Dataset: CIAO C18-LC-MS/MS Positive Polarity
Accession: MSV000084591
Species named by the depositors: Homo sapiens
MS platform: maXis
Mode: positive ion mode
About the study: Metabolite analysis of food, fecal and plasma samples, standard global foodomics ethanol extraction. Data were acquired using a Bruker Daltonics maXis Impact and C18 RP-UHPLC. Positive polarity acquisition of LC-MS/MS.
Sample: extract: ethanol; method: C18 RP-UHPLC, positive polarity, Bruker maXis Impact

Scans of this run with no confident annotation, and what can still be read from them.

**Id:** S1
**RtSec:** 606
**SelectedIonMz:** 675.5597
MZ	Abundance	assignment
357.2798	100	C24H37O2+
358.2843	27
329.1583	13
123.0801	8
255.1217	8
181.0843	8
339.2709	7
221.1555	7
123.0419	7
247.1695	7	C16H23O2+
137.0573	6
673.5165	6
387.1989	6
209.0790	6
215.1795	6	C16H23+
359.2921	6	C24H39O2+
369.1881	5
195.1371	5	C12H19O2+
109.1000	5	C8H13+
149.1314	5	C11H17+
261.1858	5	C17H25O2+
179.1052	5
283.2652	5
197.0789	4
137.0976	4
135.1169	4	C10H15+
163.1506	4
265.2542	4
97.0651	4	C6H9O+
201.1638	4
313.1635	4
189.1659	4
275.2003	4
123.1169	4
321.2602	4
165.0899	3
//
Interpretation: Best ion formula, uncertain: C42H75O6+. A better scan would help confirm this. Estimated probability 0.72.

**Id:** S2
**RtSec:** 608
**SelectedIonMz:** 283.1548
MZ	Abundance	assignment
123.0803	100
137.0981	43
121.1013	39	C9H13+
109.1001	32	C8H13+
95.0862	30	C7H11+
119.0853	26	C9H11+
111.0425	22
97.0656	21
139.1115	19	C9H15O+
99.0432	19	C5H7O2+
151.0751	18	C9H11O2+
111.0805	17	C7H11O+
177.1284	17
109.0639	16	C7H9O+
105.0695	14	C8H9+
131.0833	14
179.1064	14	C11H15O2+
163.1115	14	C11H15O+
123.1177	13
133.1005	13	C10H13+
149.0976	12
161.1330	12	C12H17+
223.1318	11	C13H19O3+ (loss of C2H4O2)
136.0876	11	C9H12O+•
159.1152	11
127.0767	11
107.0853	11	C8H11+
113.0605	10
145.1028	10
281.1356	10
135.0807	10	C9H11O+
205.1211	10	C13H17O2+ (loss of C2H6O3)
151.1490	9
93.0687	9	C7H9+
165.0901	8	C10H13O2+
209.0820	8
//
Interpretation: [M+H]+ of C15H22O5, probably artemisinin, CC1CCC2C(C)C(=O)OC3OC4(C)CCC1C32OO4. Estimated probability 0.72.
Possible structures for C15H22O5 [M+H]+ (probability): artemisinin, CC1CCC2C(C)C(=O)OC3OC4(C)CCC1C32OO4: 0.72 | CC1CCC2CC(=O)OC3(C)OC4(C)CCC1C23OO4: 0.05 | CC1CCC23OOC(C)(O2)C2OC3(C1)C(C)C(=O)C2C: 0.04 | CC1COC2OC3(C)CCC4C(C)C(=O)CC1C24OO3: 0.03 | other: 0.16

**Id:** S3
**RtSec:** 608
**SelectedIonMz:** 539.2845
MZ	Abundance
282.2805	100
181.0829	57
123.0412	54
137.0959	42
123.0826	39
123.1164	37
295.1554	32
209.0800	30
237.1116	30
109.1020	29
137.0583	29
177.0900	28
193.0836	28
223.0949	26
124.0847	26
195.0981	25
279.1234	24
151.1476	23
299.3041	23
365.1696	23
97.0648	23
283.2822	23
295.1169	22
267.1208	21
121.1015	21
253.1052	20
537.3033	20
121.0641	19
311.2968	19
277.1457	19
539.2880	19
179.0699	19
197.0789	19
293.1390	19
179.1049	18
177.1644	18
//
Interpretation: Small ions: 151.1476 C11H19+, 137.0959 C9H13O+, 123.1164 C9H15+, 121.1015 C9H13+, 97.0648 C6H9O+.

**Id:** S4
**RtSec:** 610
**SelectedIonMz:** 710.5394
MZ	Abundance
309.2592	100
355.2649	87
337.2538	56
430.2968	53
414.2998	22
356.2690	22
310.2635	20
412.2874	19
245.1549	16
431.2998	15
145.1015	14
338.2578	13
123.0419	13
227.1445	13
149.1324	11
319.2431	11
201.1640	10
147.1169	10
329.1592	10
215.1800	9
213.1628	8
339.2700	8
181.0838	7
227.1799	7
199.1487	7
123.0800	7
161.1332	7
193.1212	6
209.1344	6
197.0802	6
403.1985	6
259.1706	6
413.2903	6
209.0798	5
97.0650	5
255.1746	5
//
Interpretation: Best ion formula, uncertain: C44H72NO6+. A better scan would help confirm this.

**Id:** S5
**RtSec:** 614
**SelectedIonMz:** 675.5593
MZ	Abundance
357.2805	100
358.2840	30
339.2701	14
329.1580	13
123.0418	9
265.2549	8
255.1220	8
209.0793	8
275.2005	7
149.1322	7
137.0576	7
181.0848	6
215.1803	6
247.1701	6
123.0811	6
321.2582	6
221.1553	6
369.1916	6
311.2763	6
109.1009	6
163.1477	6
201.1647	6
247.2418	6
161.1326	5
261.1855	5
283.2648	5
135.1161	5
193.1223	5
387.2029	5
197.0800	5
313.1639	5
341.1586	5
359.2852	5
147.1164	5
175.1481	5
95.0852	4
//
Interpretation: Best ion formula, uncertain: C42H75O6+. A better scan would help confirm this.

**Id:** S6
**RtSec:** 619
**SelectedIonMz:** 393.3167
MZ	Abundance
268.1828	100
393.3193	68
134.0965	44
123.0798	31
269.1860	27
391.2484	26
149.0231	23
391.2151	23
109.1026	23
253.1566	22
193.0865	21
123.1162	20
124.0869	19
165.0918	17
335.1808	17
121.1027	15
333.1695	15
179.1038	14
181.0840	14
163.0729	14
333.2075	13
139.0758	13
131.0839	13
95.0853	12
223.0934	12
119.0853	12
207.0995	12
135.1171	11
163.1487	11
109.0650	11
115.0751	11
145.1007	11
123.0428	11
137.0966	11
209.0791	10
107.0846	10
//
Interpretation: Small ions: 145.1007 C11H13+, 139.0758 C8H11O2+, 137.0966 C9H13O+, 135.1171 C10H15+, 134.0965 C9H12N+, 123.1162 C9H15+, 119.0853 C9H11+, 115.0751 C6H11O2+, 109.0650 C7H9O+, 107.0846 C8H11+, 95.0853 C7H11+.

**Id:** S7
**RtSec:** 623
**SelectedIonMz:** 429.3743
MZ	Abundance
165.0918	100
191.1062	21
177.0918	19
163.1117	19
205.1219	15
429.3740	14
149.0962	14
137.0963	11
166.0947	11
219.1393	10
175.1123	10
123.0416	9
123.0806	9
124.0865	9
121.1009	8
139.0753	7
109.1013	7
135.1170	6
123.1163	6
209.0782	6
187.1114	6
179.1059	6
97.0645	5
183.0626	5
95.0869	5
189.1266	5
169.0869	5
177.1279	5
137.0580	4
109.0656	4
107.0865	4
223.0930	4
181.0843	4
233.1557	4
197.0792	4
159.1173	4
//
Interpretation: Best ion formula, uncertain: C29H49O2+.

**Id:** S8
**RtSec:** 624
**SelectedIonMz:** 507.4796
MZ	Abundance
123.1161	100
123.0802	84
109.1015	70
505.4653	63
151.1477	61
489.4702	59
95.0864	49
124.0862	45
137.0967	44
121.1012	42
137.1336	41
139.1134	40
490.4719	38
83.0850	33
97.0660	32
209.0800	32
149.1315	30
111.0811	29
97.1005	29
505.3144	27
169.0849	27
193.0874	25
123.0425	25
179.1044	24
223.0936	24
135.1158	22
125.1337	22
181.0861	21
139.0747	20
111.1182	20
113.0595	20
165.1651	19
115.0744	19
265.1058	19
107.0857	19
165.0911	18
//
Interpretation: Ranked ion formulas (unconfirmed): C33H63O3+ (score 0.75, explains 48%). The first would be C33H62O3 as [M+H]+. Under C33H63O3+: peaks explained: 169.0849 C9H13O3+, 165.0911 C10H13O2+, 151.1477 C11H19+, 149.1315 C11H17+, 139.0747 C8H11O2+, 137.0967 C9H13O+, 135.1158 C10H15+, 123.1161 C9H15+, 121.1012 C9H13+, 115.0744 C6H11O2+, 113.0595 C6H9O2+, 111.0811 C7H11O+, 109.1015 C8H13+, 107.0857 C8H11+, 97.1005 C7H13+, 83.0850 C6H11+.
